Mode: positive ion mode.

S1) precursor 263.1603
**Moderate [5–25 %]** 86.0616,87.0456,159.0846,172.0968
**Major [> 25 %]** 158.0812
Tentative composition C11H23N2O5+. Retention 2.8 min.
Chance of each structure: NCCOCCOCCNC(=O)CCCC(=O)O as [M+H]+: 0.06 | 2-(butanoylamino)-5-ethoxy-5-oxopentanoic acid, CCCC(=O)NC(CCC(=O)OCC)C(=O)O as [M+NH4]+: 0.06 | not listed: 0.88
Peak formulas, by exact mass: 172.0968 C8H14NO3+ | 158.0812 C7H12NO3+

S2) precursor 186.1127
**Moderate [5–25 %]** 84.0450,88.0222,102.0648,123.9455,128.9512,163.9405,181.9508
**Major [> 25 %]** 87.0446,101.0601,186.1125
Tentative composition C9H16NO3+. Retention 2.8 min.
Peak formulas, by exact mass: 186.1125 precursor | 101.0601 C5H9O2+ | 87.0446 C4H7O2+ | 84.0450 C4H6NO+

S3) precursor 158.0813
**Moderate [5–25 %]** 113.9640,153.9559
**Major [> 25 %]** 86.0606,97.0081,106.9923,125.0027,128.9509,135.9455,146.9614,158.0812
Composition C7H12NO3+; not identified further. Another ion of the same compound would help confirm this. Much of the strong signal is not assigned to this ion. Retention 2.9 min.

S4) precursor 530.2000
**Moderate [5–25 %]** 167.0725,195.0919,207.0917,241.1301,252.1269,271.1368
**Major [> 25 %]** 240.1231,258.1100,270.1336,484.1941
Tentative composition C25H33NNaO10+. Another ion of the same compound would help confirm this. Retention 2.9 min.
Peak formulas, by exact mass: 484.1941 C24H31NNaO8+ | 270.1336 C13H20NO5+ | 258.1100 C13H17NNaO3+ | 240.1231 C12H18NO4+

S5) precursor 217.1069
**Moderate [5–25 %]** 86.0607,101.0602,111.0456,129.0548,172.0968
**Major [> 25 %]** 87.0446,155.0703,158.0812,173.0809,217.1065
Composition C10H17O5+; not identified further. This scan alone may not settle the call. Retention 2.9 min.

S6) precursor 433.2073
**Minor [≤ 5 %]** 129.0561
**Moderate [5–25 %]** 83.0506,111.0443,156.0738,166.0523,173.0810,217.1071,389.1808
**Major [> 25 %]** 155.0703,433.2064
[M+H]+ of C20H32O10; best candidate, uncertain: 1,4,7,14,17,20-hexaoxacyclohexacosane-8,13,21,26-tetrone, O=C1CCCCC(=O)OCCOCCOC(=O)CCCCC(=O)OCCOCCO1. Class: Carboxylic acids and derivatives. Retention 2.9 min.
Chance of each structure for C20H32O10 [M+H]+: 1,4,7,14,17,20-hexaoxacyclohexacosane-8,13,21,26-tetrone, O=C1CCCCC(=O)OCCOCCOC(=O)CCCCC(=O)OCCOCCO1: 0.66 | not listed: 0.34
Peak formulas, by exact mass: 433.2064 precursor | 389.1808 C18H29O9+ | 217.1071 C10H17O5+ | 173.0810 C8H13O4+ | 155.0703 C8H11O3+ | 111.0443 C6H7O2+

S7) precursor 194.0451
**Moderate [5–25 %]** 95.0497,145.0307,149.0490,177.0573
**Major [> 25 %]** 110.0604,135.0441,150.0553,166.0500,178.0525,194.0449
Composition C9H8NO4+; not identified further. This scan alone may not settle the call. Retention 2.9 min.
Chance of each structure for C9H9NO5 [M+H-H2O]+: DIMBOA, COc1ccc2c(c1)OC(O)C(=O)N2O: 0.30 | not listed: 0.70
Peak formulas, by exact mass: 194.0449 precursor | 166.0500 C8H8NO3+ | 150.0553 C8H8NO2+ | 135.0441 C8H7O2+ | 110.0604 C6H8NO+ | 95.0497 C6H7O+

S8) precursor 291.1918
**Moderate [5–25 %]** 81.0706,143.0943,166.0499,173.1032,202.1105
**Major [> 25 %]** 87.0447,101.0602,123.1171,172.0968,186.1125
Tentative formulas, best first: C13H27N2O5+, score 0.59. If right, neutral C13H26N2O5, [M+H]+. If C13H27N2O5+: fragment formulas: 186.1125 C9H16NO3+, 172.0968 C8H14NO3+, 123.1171 C9H15+, 101.0602 C5H9O2+, 87.0447 C4H7O2+, 81.0706 C6H9+. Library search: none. Retention 2.9 min.

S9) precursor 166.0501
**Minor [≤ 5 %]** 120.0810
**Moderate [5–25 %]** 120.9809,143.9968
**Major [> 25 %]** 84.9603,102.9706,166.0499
Reads as calcium adduct ion (CaC2H12N3O3+). Retention 2.9 min.

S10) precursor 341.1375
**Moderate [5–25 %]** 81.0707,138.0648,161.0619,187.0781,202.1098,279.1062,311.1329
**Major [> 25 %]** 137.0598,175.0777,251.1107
Tentative composition C20H21O5+. This scan alone may not settle the call. Much of the strong signal is not assigned to this ion. Retention 2.9 min.

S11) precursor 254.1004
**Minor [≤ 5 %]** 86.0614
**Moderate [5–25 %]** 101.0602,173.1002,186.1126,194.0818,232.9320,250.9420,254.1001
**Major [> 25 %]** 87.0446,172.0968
[M+Na]+ of C10H17NO5; best candidate, uncertain: 2-[acetyl(2-acetyloxyethyl)amino]ethyl acetate, CC(=O)OCCN(CCOC(C)=O)C(C)=O. Class: Carboxylic acids and derivatives. Retention 2.9 min.
Chance of each structure for C10H17NO5 [M+Na]+: 2-[acetyl(2-acetyloxyethyl)amino]ethyl acetate, CC(=O)OCCN(CCOC(C)=O)C(C)=O: 0.64 | not listed: 0.36
Peak formulas, by exact mass: 254.1001 precursor | 194.0818 C10H12NO3+ | 186.1126 C9H16NO3+ | 172.0968 C8H14NO3+ | 101.0602 C5H9O2+ | 87.0446 C4H7O2+

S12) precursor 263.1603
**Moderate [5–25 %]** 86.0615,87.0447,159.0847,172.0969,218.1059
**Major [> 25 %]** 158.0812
Tentative composition C11H23N2O5+. Retention 2.9 min.
Chance of each structure: NCCOCCOCCNC(=O)CCCC(=O)O as [M+H]+: 0.06 | 2-(butanoylamino)-5-ethoxy-5-oxopentanoic acid, CCCC(=O)NC(CCC(=O)OCC)C(=O)O as [M+NH4]+: 0.06 | not listed: 0.88
Peak formulas, by exact mass: 172.0969 C8H14NO3+ | 158.0812 C7H12NO3+ | 87.0447 C4H7O2+

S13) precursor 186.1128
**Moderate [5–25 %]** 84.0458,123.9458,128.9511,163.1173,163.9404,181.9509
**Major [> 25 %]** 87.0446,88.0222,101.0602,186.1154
Tentative composition C9H16NO3+. Retention 2.9 min.
Peak formulas, by exact mass: 101.0602 C5H9O2+ | 87.0446 C4H7O2+

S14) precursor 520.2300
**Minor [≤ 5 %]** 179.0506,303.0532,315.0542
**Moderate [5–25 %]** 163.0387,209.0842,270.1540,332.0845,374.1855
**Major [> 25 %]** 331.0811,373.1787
Ion C22H38N3O9S+, likely [M+H]+ of C22H37N3O9S; structure open. Class: Carboxylic acids and derivatives. This scan alone may not settle the call. Retention 2.9 min.
Peak formulas, by exact mass: 374.1855 C14H32NO8S+ | 331.0811 C9H19N2O9S+ | 270.1540 C14H24NO2S+ | 179.0506 C13H7O+ | 163.0387 C9H7O3+

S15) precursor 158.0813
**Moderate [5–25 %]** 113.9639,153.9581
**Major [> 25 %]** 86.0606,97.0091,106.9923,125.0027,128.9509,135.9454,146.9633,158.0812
Composition C7H12NO3+; not identified further. Another ion of the same compound would help confirm this. Much of the strong signal is not assigned to this ion. Retention 3.0 min.

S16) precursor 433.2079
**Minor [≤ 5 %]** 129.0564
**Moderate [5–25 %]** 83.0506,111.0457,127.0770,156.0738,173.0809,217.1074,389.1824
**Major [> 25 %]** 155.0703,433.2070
Ion C20H33O10+, likely [M+H]+ of C20H32O10; structure open. This scan alone may not settle the call. Retention 3.0 min.
Chance of each structure for C20H32O10 [M+H]+: 1,4,7,14,17,20-hexaoxacyclohexacosane-8,13,21,26-tetrone, O=C1CCCCC(=O)OCCOCCOC(=O)CCCCC(=O)OCCOCCO1: 0.21 | not listed: 0.79
Peak formulas, by exact mass: 433.2070 precursor | 389.1824 C18H29O9+ | 217.1074 C10H17O5+ | 173.0809 C8H13O4+ | 155.0703 C8H11O3+

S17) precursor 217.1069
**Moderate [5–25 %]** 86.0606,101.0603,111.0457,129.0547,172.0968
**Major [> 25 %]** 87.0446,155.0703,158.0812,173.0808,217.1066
Composition C10H17O5+; not identified further. May be an in-source fragment. Retention 3.0 min.

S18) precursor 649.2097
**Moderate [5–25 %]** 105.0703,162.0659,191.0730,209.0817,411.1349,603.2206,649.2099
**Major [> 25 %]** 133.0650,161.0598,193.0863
By mass alone: 105.0703 C8H9+. No formula scored well. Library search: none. Retention 3.0 min.

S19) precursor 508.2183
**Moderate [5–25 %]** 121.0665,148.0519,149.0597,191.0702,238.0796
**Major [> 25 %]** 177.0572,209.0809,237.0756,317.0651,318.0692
Tentative composition C25H34NO10+. Retention 3.0 min.
Peak formulas, by exact mass: 317.0651 C16H13O7+ | 237.0756 C12H13O5+ | 209.0809 C11H13O4+ | 191.0702 C11H11O3+ | 177.0572 C13H7N+• | 149.0597 C9H9O2+ | 148.0519 C9H8O2+•

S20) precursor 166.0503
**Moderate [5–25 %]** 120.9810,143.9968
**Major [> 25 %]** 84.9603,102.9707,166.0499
Reads as calcium adduct ion (CaC2H12N3O3+). Retention 3.0 min.

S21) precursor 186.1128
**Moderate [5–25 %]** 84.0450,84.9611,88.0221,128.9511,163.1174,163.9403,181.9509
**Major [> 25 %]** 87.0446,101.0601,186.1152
Tentative composition C9H16NO3+. Retention 3.0 min.
Peak formulas, by exact mass: 186.1152 precursor | 101.0601 C5H9O2+ | 87.0446 C4H7O2+ | 84.0450 C4H6NO+

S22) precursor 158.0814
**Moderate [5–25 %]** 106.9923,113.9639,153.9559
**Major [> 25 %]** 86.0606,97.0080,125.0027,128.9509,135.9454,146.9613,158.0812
Composition C7H12NO3+; not identified further. Another ion of the same compound would help confirm this. Much of the strong signal is not assigned to this ion. Retention 3.1 min.

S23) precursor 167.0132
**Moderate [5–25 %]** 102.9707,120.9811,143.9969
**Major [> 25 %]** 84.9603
Reads as inorganic or metal-containing ion. Retention 3.1 min.

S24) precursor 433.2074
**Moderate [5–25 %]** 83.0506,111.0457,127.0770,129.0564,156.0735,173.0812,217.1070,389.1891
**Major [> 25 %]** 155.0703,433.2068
Ion C20H33O10+, likely [M+H]+ of C20H32O10; structure open. This scan alone may not settle the call. Retention 3.1 min.
Chance of each structure for C20H32O10 [M+H]+: 1,4,7,14,17,20-hexaoxacyclohexacosane-8,13,21,26-tetrone, O=C1CCCCC(=O)OCCOCCOC(=O)CCCCC(=O)OCCOCCO1: 0.21 | not listed: 0.79
Peak formulas, by exact mass: 433.2068 precursor | 217.1070 C10H17O5+ | 173.0812 C8H13O4+ | 155.0703 C8H11O3+

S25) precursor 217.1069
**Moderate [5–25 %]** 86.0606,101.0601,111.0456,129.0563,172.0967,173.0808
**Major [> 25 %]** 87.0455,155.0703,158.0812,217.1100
Tentative composition C10H17O5+. May be an in-source fragment. Retention 3.1 min.

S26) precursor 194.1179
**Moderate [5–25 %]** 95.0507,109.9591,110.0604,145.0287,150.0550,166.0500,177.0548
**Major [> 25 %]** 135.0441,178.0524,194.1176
Ion C11H16NO2+, likely [M+H]+ of C11H15NO2; structure open. Retention 3.1 min.

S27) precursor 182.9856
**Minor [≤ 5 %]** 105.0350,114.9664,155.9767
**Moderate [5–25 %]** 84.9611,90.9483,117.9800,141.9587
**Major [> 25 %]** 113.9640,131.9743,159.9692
Reads as inorganic or metal-containing ion. Retention 3.1 min.

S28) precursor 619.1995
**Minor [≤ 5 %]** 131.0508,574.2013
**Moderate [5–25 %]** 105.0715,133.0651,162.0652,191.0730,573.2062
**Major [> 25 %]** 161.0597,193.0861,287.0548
Ion C28H36NaO14+, likely [M+Na]+ of C28H36O14; structure open. Retention 3.1 min.
Peak formulas, by exact mass: 193.0861 C11H13O3+ | 161.0597 C10H9O2+ | 133.0651 C9H9O+

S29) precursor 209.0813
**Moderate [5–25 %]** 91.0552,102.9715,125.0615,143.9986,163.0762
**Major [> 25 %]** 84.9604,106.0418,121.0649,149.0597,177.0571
Composition C11H13O4+; not identified further. This scan alone may not settle the call. Retention 3.1 min.
Peak formulas, by exact mass: 163.0762 C10H11O2+ | 149.0597 C9H9O2+ | 121.0649 C8H9O+ | 106.0418 C7H6O+• | 91.0552 C7H7+

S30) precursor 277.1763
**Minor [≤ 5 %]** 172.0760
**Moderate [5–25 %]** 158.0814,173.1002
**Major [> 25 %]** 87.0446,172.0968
Tentative composition C12H25N2O5+. Retention 3.1 min.
Peak formulas, by exact mass: 172.0968 C8H14NO3+ | 158.0814 C7H12NO3+ | 87.0446 C4H7O2+

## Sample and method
Organism: Zea mays
Instrument: Q-Exactive
Study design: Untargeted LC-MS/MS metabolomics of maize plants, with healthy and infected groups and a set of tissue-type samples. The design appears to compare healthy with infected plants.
Method: Q-Exactive LC-MS/MS
Health: healthy
Title: 3D-Maize I
Tags: Maize, Metabolomics, LC-MS/MS
